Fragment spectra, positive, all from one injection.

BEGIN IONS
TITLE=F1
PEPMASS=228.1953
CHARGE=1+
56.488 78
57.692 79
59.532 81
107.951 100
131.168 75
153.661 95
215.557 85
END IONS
Ion formula C13H26NO2+; adduct and structure open. This scan alone may not settle the call. Much of the strong signal is not assigned to this ion. Retention time: 597 s. Collision energy 50.

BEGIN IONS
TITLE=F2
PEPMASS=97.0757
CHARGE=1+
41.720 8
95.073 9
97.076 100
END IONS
Ion formula C5H9N2+; adduct and structure open. This scan alone may not settle the call. Retention time: 597 s. Collision energy 50.

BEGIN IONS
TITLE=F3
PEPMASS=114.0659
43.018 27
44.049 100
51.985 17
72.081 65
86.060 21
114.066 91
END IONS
Unknown. The spectrum may be mixed. Retention time: 597 s. Collision energy 50.

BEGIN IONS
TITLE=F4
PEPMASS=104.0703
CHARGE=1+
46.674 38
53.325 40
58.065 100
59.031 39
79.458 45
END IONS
Ion formula C4H10NO2+; adduct and structure open. This scan alone may not settle the call. Retention time: 597 s. Collision energy 50.

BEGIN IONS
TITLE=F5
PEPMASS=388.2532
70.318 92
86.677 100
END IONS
Best ion formula, uncertain: C16H38NO9+. This scan alone may not settle the call. Much of the strong signal is not assigned to this ion. Retention time: 597 s. Collision energy 50.

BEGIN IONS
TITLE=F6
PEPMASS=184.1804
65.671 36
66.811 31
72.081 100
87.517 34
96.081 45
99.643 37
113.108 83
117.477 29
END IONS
Ion formula C10H22N3+; adduct and structure open. Confidence 1.00. Retention time: 597 s. Collision energy 50.
Peak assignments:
  113.108: C6H13N2+ loss of C4H9N
  96.081: C6H10N+ loss of C4H12N2
  72.081: C4H10N+

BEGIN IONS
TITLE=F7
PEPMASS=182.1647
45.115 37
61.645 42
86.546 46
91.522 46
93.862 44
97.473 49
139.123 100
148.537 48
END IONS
Best ion formula, uncertain: C10H20N3+. Much of the strong signal is not assigned to this ion. Retention time: 597 s. Collision energy 50.

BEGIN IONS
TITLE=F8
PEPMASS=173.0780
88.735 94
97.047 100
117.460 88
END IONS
Ion formula C6H14NaO4+; adduct and structure open. Another ion of the same compound would help confirm this. Much of the strong signal is not assigned to this ion. Retention time: 598 s. Collision energy 50.

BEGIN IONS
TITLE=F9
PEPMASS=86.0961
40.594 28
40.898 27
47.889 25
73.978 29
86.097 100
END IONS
Ion formula C5H12N+; adduct and structure open. This scan alone may not settle the call. Much of the strong signal is not assigned to this ion. Retention time: 598 s. Collision energy 50.

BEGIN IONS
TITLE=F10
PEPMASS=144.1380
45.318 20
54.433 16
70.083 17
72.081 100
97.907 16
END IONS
Ion formula C8H18NO+; adduct and structure open. Confidence 0.99. The spectrum may be mixed. Retention time: 598 s. Collision energy 50.
Peak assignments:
  72.081: C4H10N+ loss of C4H8O

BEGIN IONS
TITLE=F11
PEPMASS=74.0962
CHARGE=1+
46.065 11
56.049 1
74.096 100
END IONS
Ion formula C4H12N+; adduct and structure open. Class: Organonitrogen compounds. Confidence 1.00. Retention time: 598 s. Collision energy 50.
Peak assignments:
  74.096: C4H12N+ precursor
  46.065: C2H8N+ loss of C2H4

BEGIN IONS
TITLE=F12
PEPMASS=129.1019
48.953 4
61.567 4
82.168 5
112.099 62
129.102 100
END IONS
Ion formula C6H13N2O+; adduct and structure open. This scan alone may not settle the call. Confidence 0.98. Retention time: 598 s. Collision energy 50.
Chance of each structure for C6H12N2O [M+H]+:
  CCC1=NCCCN1O 0.06
  1-ethyl-3-hydroxy-2-methyl-2H-imidazole, CCN1C=CN(O)C1C 0.05
  1-oxido-4-aza-1-azoniabicyclo[2.2.2]octane, [O-][N+]12CCN(CC1)CC2 0.05
  CCN1CCCC1=NO (in silico) 0.04
  none of these 0.80

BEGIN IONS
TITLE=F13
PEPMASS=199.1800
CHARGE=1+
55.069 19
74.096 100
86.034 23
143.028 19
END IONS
Best ion formula, uncertain: C11H23N2O+. Confidence 0.68. Retention time: 598 s. Collision energy 50.
Peak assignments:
  74.096: C4H12N+

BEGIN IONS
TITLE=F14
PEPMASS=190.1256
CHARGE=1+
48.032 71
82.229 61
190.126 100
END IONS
Ion formula C9H20NOS+; adduct and structure open. This scan alone may not settle the call. Much of the strong signal is not assigned to this ion. Retention time: 598 s. Collision energy 50.

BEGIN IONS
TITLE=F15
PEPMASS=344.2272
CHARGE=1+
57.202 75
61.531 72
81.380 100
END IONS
Best ion formula, uncertain: C14H34NO8+. This scan alone may not settle the call. Much of the strong signal is not assigned to this ion. Retention time: 598 s. Collision energy 50.

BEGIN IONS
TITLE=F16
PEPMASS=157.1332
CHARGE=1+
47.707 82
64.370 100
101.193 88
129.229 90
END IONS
Ion formula C8H17N2O+; adduct and structure open. This scan alone may not settle the call. Much of the strong signal is not assigned to this ion. Retention time: 599 s. Collision energy 50.

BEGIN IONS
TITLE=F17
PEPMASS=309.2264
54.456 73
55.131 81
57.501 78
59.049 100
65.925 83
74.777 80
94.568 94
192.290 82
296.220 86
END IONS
Best ion formula, uncertain: C15H33O6+. This scan alone may not settle the call. Much of the strong signal is not assigned to this ion. Retention time: 599 s. Collision energy 50.

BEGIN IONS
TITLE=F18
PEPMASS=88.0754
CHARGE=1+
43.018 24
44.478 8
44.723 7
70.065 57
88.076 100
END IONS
Ion C4H10NO+, likely [M+H]+ of C4H9NO; structure open. Confidence 0.88. Retention time: 599 s. Collision energy 50.
Chance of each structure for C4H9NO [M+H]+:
  Dimethylacetamide, CC(=O)N(C)C 0.24
  3-aminobutan-2-one, CC(=O)C(C)N 0.07
  pyrrolidin-3-ol, OC1CCNC1 0.04
  2-(1-Aziridinyl)ethanol, OCCN1CC1 0.03
  none of these 0.62
Peak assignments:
  88.076: C4H10NO+ precursor
  70.065: C4H8N+ loss of H2O
  43.018: C2H3O+ loss of C2H7N

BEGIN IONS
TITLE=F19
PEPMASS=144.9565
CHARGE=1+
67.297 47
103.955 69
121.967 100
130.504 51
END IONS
Likely inorganic or metal-containing ion. This scan alone may not settle the call. Confidence 0.78. Retention time: 599 s. Collision energy 50.

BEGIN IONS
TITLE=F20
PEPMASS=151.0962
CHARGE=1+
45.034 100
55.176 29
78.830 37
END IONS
Ion formula C6H15O4+; adduct and structure open. This scan alone may not settle the call. Confidence 0.98. Retention time: 599 s. Collision energy 50.
Chance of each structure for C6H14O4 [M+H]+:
  Triethylene glycol, OCCOCCOCCO 0.23
  2,4-dimethoxybutane-1,3-diol, COCC(O)C(CO)OC 0.03
  none of these 0.74
Peak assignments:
  45.034: C2H5O+

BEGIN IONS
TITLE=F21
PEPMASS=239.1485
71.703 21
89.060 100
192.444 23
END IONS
Ion formula C10H23O6+; adduct and structure open. This scan alone may not settle the call. Confidence 0.91. Retention time: 600 s. Collision energy 50.
Chance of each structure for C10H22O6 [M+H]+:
  pentaethylene glycol, OCCOCCOCCOCCOCCO 0.27
  none of these 0.73
Peak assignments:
  89.060: C4H9O2+

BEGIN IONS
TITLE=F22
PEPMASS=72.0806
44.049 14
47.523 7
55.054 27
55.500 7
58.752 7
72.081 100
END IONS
Ion C4H10N+, likely [M+H]+ of C4H9N; structure open. Confidence 0.88. Retention time: 600 s. Collision energy 50.
Chance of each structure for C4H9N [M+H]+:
  Pyrrolidine, C1CCNC1 0.18
  butan-1-imine, CCCC=N 0.03
  none of these 0.79
Peak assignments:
  72.081: C4H10N+ precursor
  55.054: C4H7+ loss of NH3
  44.049: C2H6N+ loss of C2H4

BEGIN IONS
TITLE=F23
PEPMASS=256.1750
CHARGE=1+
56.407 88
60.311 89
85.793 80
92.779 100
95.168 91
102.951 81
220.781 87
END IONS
Best ion formula, uncertain: C10H26NO6+. Another ion of the same compound would help confirm this. Much of the strong signal is not assigned to this ion. Retention time: 600 s. Collision energy 50.

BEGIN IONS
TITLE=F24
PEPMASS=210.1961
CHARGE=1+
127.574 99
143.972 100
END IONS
Ion formula C12H24N3+; adduct and structure open. This scan alone may not settle the call. Much of the strong signal is not assigned to this ion. Retention time: 600 s. Collision energy 50.

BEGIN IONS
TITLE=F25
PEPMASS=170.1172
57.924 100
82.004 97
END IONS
Ion formula C9H16NO2+; adduct and structure open. This scan alone may not settle the call. Much of the strong signal is not assigned to this ion. Retention time: 600 s. Collision energy 50.

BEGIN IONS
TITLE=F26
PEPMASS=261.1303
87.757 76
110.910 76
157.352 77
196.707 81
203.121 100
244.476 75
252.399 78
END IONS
Ion formula C10H22NaO6+; adduct and structure open. Another ion of the same compound would help confirm this. Much of the strong signal is not assigned to this ion. Retention time: 600 s. Collision energy 50.

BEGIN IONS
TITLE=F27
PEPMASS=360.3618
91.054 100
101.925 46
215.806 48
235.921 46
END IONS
Best ion formula, uncertain: C25H46N+. Much of the strong signal is not assigned to this ion. Retention time: 600 s. Collision energy 50.

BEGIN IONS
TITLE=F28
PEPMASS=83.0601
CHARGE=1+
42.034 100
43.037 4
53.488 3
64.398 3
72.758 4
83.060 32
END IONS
Ion formula C4H7N2+; adduct and structure open. This scan alone may not settle the call. Confidence 0.98. Retention time: 601 s. Collision energy 50.
Peak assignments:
  83.060: C4H7N2+ precursor
  42.034: C2H4N+ loss of C2H3N

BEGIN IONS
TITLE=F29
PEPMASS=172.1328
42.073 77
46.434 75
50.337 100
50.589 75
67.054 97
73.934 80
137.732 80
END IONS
Ion formula C9H18NO2+; adduct and structure open. This scan alone may not settle the call. Much of the strong signal is not assigned to this ion. Retention time: 601 s. Collision energy 50.

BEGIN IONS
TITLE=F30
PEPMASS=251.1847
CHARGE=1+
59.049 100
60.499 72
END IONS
Best ion formula, uncertain: C12H27O5+. This scan alone may not settle the call. Confidence 0.90. Retention time: 601 s. Collision energy 50.
Chance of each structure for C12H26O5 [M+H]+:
  Tetrapropylene glycol, CC(O)COC(C)COC(C)COC(C)CO 0.21
  none of these 0.79
Peak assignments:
  59.049: C3H7O+

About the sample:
Mass spectrometer: Thermo Orbitrap Exploris 240
Run type: blank
Project: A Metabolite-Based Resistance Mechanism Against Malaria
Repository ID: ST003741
